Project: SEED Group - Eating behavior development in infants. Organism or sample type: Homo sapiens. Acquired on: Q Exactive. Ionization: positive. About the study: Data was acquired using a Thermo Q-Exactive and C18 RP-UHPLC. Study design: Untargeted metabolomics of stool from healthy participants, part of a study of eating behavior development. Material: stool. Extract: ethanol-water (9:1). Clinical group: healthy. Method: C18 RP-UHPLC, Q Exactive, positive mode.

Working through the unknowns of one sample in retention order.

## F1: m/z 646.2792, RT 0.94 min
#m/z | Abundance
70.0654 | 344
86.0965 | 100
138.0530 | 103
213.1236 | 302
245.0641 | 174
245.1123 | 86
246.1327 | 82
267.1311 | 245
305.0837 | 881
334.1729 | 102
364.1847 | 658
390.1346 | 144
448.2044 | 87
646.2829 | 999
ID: By mass alone: 86.0965 C5H12N+, 70.0654 C4H8N+. Formula: undetermined. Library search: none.

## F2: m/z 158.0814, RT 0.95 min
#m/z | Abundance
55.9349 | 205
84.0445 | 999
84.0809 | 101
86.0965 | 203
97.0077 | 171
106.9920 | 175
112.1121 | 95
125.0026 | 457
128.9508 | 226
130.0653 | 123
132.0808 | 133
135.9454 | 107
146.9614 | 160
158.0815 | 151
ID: Ion formula C7H12NO3+; adduct and structure open. Some main peaks are unassigned, so the spectrum may be mixed.

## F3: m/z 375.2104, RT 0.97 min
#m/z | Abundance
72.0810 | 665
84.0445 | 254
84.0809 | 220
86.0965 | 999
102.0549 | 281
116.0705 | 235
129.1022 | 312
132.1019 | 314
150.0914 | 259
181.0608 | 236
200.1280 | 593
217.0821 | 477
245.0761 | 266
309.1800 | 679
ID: By mass alone: 150.0914 C9H12NO+, 132.1019 C6H14NO2+, 129.1022 C6H13N2O+, 116.0705 C5H10NO2+, 102.0549 C4H8NO2+, 86.0965 C5H12N+, 84.0809 C5H10N+, 84.0445 C4H6NO+, 72.0810 C4H10N+. Formula: undetermined. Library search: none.

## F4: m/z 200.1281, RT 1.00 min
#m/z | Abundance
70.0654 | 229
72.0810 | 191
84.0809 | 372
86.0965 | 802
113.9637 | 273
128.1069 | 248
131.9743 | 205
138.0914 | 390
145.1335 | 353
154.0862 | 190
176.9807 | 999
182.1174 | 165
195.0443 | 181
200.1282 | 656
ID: Ion formula C10H18NO3+; adduct and structure open. (p = 0.96).
Assigned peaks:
- m/z 200.1282 precursor
- m/z 182.1174 C10H16NO2+
- m/z 154.0862 C8H12NO2+
- m/z 138.0914 C8H12NO+
- m/z 128.1069 C7H14NO+
- m/z 86.0965 C5H12N+
- m/z 84.0809 C5H10N+
- m/z 72.0810 C4H10N+
- m/z 70.0654 C4H8N+

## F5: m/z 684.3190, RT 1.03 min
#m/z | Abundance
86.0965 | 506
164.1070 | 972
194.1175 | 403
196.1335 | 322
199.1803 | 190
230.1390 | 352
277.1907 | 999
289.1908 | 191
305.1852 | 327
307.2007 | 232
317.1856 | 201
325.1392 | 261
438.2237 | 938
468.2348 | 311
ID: By mass alone: 164.1070 C10H14NO+, 86.0965 C5H12N+. Tentative formulas, best first: C28H50N3O16+ 0.10. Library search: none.

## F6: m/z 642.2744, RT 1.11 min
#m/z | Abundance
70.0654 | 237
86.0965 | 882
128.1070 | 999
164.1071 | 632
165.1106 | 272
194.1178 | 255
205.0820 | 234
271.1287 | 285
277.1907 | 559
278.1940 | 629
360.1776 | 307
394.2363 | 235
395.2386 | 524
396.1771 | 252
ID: By mass alone: 164.1071 C10H14NO+, 128.1070 C7H14NO+, 86.0965 C5H12N+, 70.0654 C4H8N+. Formula: undetermined. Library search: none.

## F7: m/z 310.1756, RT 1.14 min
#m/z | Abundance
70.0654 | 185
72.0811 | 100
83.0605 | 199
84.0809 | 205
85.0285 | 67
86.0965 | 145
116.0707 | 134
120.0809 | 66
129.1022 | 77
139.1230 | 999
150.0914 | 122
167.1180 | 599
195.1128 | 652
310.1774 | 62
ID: Ion formula probably C15H24N3O4+. Another ion of the same compound would help confirm this. (p = 0.64).
Assigned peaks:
- m/z 310.1774 precursor
- m/z 195.1128 C10H15N2O2+
- m/z 167.1180 C9H15N2O+
- m/z 150.0914 C9H12NO+
- m/z 139.1230 C8H15N2+
- m/z 129.1022 C6H13N2O+
- m/z 120.0809 C8H10N+
- m/z 116.0707 C5H10NO2+
- m/z 86.0965 C5H12N+
- m/z 85.0285 C4H5O2+
- m/z 84.0809 C5H10N+
- m/z 83.0605 C4H7N2+
- m/z 72.0811 C4H10N+
- m/z 70.0654 C4H8N+

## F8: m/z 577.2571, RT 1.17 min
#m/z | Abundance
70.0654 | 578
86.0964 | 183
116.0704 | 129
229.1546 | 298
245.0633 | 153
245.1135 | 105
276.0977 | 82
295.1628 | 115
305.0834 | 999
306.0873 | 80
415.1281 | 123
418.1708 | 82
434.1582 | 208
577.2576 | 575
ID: By mass alone: 116.0704 C5H10NO2+, 86.0964 C5H12N+, 70.0654 C4H8N+. Formula: undetermined. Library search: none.

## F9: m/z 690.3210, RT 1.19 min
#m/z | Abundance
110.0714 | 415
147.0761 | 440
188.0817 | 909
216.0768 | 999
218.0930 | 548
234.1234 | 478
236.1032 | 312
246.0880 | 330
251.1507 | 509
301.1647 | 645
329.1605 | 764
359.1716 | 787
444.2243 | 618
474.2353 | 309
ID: By mass alone: 147.0761 C5H11N2O3+, 110.0714 C5H8N3+. Formula: undetermined. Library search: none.

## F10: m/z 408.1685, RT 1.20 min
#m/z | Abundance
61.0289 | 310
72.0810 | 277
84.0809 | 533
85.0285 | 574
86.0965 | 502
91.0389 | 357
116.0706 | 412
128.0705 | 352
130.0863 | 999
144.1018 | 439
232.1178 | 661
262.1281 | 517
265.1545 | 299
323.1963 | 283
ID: By mass alone: 144.1018 C7H14NO2+, 130.0863 C6H12NO2+, 128.0705 C6H10NO2+, 116.0706 C5H10NO2+, 91.0389 C3H7O3+, 86.0965 C5H12N+, 85.0285 C4H5O2+, 84.0809 C5H10N+, 72.0810 C4H10N+, 61.0289 C2H5O2+. Formula: undetermined. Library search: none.

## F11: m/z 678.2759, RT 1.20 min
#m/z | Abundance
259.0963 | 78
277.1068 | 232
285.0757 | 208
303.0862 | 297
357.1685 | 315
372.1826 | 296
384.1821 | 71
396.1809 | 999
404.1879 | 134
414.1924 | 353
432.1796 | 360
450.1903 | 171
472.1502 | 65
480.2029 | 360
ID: Formula: undetermined. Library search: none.

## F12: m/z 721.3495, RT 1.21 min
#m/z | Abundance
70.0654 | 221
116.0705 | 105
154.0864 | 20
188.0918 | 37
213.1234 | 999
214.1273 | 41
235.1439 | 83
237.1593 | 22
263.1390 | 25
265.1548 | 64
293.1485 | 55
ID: By mass alone: 116.0705 C5H10NO2+, 70.0654 C4H8N+. Tentative formulas, best first: C31H53N4O15+ 0.23. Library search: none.

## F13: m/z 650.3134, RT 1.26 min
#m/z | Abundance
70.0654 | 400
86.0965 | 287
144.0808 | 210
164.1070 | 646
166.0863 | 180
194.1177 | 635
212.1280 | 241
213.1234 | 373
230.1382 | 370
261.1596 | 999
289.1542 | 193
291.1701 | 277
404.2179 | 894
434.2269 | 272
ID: By mass alone: 164.1070 C10H14NO+, 144.0808 C10H10N+, 86.0965 C5H12N+, 70.0654 C4H8N+. Tentative formulas, best first: C28H48N3O14+ 0.11. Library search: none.

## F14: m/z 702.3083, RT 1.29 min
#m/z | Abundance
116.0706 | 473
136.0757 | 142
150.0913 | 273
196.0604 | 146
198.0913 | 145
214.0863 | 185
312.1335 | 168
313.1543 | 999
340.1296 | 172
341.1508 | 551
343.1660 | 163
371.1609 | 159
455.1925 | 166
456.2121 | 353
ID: By mass alone: 150.0913 C9H12NO+, 136.0757 C8H10NO+, 116.0706 C5H10NO2+. Formula: undetermined. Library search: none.

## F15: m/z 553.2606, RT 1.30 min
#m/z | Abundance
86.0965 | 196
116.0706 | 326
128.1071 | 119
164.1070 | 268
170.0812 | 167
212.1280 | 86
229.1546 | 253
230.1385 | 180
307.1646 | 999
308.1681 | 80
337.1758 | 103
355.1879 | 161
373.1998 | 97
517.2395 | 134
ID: Ion formula probably C24H37N6O9+. This spectrum alone may not be enough to confirm it. (p = 0.68).
Possible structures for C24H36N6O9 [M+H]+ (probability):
- NCC(=O)N1CCCC1C(=O)N1CC(O)CC1C(=O)NCC(=O)N1CCCC1C(=O)N1CC(O)CC1C(=O)O (23%)
- other (77%)
Assigned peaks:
- m/z 517.2395 C24H33N6O7+
- m/z 355.1879 C18H23N6O2+
- m/z 337.1758 C17H25N2O5+
- m/z 307.1646 C16H23N2O4+
- m/z 230.1385 C11H20NO4+
- m/z 229.1546 C11H21N2O3+
- m/z 212.1280 C11H18NO3+
- m/z 170.0812 C8H12NO3+
- m/z 164.1070 C10H14NO+
- m/z 128.1071 C7H14NO+
- m/z 116.0706 C5H10NO2+
- m/z 86.0965 C5H12N+

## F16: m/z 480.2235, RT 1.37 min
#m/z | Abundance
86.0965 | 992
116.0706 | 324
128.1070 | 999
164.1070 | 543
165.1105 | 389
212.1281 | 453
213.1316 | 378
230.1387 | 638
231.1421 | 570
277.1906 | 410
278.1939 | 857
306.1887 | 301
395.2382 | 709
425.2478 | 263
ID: By mass alone: 164.1070 C10H14NO+, 128.1070 C7H14NO+, 116.0706 C5H10NO2+, 86.0965 C5H12N+. Formula: undetermined. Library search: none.

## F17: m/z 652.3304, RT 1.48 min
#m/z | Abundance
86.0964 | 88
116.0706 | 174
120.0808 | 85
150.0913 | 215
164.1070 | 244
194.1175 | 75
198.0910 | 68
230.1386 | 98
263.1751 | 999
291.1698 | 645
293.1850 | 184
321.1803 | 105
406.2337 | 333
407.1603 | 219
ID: By mass alone: 164.1070 C10H14NO+, 150.0913 C9H12NO+, 120.0808 C8H10N+, 116.0706 C5H10NO2+, 86.0964 C5H12N+. Formula: undetermined. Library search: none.

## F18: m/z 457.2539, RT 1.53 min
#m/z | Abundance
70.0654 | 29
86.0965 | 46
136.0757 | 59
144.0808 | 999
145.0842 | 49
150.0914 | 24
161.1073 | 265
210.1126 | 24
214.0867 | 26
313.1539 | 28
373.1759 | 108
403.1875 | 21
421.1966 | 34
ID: By mass alone: 161.1073 C10H13N2+, 144.0808 C10H10N+, 136.0757 C8H10NO+. Tentative formulas, best first: C22H37N2O8+ 0.42. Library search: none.

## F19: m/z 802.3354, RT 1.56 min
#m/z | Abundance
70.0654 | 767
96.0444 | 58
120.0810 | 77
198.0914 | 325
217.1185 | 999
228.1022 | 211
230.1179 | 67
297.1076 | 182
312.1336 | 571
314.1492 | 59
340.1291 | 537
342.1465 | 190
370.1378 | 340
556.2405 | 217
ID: By mass alone: 120.0810 C8H10N+, 96.0444 C5H6NO+, 70.0654 C4H8N+. Formula: undetermined. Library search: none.

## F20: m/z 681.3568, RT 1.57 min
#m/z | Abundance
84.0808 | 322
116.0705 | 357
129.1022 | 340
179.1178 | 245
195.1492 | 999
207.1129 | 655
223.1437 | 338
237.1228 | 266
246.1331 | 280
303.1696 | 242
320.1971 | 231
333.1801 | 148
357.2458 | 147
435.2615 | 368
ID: By mass alone: 129.1022 C6H13N2O+, 116.0705 C5H10NO2+, 84.0808 C5H10N+. Formula: undetermined. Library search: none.

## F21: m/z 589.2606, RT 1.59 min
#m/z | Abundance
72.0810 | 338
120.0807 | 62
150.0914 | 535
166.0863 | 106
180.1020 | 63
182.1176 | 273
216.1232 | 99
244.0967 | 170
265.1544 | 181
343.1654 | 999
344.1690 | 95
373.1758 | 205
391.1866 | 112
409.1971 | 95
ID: Ion formula probably C26H41N2O13+. (p = 0.59).
Assigned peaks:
- m/z 409.1971 C20H29N2O7+
- m/z 391.1866 C20H27N2O6+
- m/z 265.1544 C14H21N2O3+
- m/z 244.0967 C14H14NO3+
- m/z 216.1232 C10H18NO4+
- m/z 182.1176 C10H16NO2+
- m/z 180.1020 C10H14NO2+
- m/z 166.0863 C9H12NO2+
- m/z 150.0914 C9H12NO+
- m/z 120.0807 C8H10N+
- m/z 72.0810 C4H10N+

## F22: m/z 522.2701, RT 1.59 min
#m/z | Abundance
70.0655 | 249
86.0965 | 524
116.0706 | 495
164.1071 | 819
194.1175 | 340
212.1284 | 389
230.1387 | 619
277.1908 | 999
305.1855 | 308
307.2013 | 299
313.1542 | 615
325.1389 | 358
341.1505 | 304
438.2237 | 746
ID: By mass alone: 164.1071 C10H14NO+, 116.0706 C5H10NO2+, 86.0965 C5H12N+, 70.0655 C4H8N+. Formula: undetermined. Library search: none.

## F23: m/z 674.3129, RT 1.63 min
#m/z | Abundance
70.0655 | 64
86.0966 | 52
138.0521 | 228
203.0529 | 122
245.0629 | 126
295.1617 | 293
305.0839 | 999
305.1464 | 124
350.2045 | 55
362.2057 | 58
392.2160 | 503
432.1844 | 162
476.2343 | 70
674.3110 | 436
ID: By mass alone: 86.0966 C5H12N+, 70.0655 C4H8N+. Formula: undetermined. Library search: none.

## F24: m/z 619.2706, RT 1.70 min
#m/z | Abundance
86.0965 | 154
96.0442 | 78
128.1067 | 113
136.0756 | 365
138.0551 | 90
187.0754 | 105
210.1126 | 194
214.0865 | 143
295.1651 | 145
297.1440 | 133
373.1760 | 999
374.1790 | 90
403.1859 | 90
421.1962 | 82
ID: Ion formula probably C26H40N6NaO10+. Another ion of the same compound would help confirm this. (p = 0.61).
Assigned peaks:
- m/z 403.1859 C21H27N2O6+
- m/z 214.0865 C13H12NO2+
- m/z 210.1126 C11H16NO3+
- m/z 187.0754 C12H11O2+
- m/z 138.0551 C7H8NO2+
- m/z 136.0756 C8H10NO+
- m/z 128.1067 C7H14NO+
- m/z 96.0442 C5H6NO+
- m/z 86.0965 C5H12N+

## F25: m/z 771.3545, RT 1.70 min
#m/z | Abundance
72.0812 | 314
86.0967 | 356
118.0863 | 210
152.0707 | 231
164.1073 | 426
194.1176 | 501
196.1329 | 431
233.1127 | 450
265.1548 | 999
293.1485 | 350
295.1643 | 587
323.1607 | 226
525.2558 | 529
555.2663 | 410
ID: By mass alone: 164.1073 C10H14NO+, 152.0707 C8H10NO2+, 118.0863 C5H12NO2+, 86.0967 C5H12N+, 72.0812 C4H10N+. Formula: undetermined. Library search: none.

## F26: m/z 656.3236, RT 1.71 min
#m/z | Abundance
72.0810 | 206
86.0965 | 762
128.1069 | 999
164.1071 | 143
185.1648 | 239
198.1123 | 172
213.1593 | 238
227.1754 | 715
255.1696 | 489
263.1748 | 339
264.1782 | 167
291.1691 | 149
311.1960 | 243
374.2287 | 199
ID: By mass alone: 164.1071 C10H14NO+, 128.1069 C7H14NO+, 86.0965 C5H12N+, 72.0810 C4H10N+. Formula: undetermined. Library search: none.

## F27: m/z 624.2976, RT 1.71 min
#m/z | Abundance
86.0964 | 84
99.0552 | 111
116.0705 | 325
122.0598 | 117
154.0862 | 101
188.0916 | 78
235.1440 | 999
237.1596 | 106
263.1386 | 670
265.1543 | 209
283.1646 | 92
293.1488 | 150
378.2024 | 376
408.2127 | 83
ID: By mass alone: 154.0862 C8H12NO2+, 122.0598 C7H8NO+, 116.0705 C5H10NO2+, 99.0552 C4H7N2O+, 86.0964 C5H12N+. Tentative formulas, best first: C26H46N3O14+ 0.19. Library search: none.

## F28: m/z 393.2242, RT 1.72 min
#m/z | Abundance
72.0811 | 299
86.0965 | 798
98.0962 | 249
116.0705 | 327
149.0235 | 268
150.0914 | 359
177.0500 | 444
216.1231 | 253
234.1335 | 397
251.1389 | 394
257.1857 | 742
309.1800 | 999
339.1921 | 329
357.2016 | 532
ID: Ion C17H33N2O8+, likely [M+H]+ of C17H32N2O8; structure open. (p = 0.84).
Assigned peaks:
- m/z 357.2016 C17H29N2O6+
- m/z 339.1921 C17H27N2O5+
- m/z 309.1800 C16H25N2O4+
- m/z 257.1857 C13H25N2O3+
- m/z 234.1335 C10H20NO5+
- m/z 216.1231 C10H18NO4+
- m/z 177.0500 C5H9N2O5+
- m/z 150.0914 C9H12NO+
- m/z 149.0235 C8H5O3+
- m/z 116.0705 C5H10NO2+
- m/z 98.0962 C6H12N+
- m/z 86.0965 C5H12N+
- m/z 72.0811 C4H10N+

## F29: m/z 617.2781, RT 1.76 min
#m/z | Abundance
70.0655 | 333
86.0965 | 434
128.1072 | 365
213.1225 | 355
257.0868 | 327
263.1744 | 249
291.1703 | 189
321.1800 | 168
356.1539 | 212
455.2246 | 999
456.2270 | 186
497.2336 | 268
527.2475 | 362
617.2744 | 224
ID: Ion formula probably C25H41N6O12+. This spectrum alone may not be enough to confirm it. (p = 0.70).
Assigned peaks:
- m/z 617.2744 precursor
- m/z 455.2246 C19H31N6O7+
- m/z 321.1800 C17H25N2O4+
- m/z 291.1703 C16H23N2O3+
- m/z 263.1744 C15H23N2O2+
- m/z 257.0868 C8H17O9+
- m/z 213.1225 C10H17N2O3+
- m/z 128.1072 C7H14NO+
- m/z 86.0965 C5H12N+
- m/z 70.0655 C4H8N+
